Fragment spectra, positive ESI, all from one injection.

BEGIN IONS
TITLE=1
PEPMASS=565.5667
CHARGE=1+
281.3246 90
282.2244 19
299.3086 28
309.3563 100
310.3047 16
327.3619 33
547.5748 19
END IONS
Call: Composition C36H73N2O2+; not identified further. A better scan would help confirm this. Some main peaks are unassigned, so the spectrum may be mixed. tR 22.7 min.

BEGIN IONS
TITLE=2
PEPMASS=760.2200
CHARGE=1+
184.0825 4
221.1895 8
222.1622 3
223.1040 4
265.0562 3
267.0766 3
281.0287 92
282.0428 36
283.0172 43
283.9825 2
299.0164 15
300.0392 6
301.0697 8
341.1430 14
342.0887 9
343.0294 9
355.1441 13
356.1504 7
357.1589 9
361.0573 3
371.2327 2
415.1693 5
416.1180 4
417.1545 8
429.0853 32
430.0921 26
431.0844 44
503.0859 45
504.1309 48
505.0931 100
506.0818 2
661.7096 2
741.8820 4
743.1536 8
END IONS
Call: Reads as siloxane background ion. A better scan would help confirm this. tR 22.7 min.

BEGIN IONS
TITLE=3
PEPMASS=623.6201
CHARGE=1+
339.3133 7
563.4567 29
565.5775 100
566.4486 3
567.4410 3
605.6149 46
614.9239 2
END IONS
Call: Reads as inorganic or metal-containing ion. tR 22.7 min.

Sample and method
Sample origin: Homo sapiens
MS platform: LTQ Velos ETD
Run details: clinical group: reference population, no known metabolic disease; method: LC-MS/MS lipidomics, positive mode; material: cerebrospinal fluid
Project: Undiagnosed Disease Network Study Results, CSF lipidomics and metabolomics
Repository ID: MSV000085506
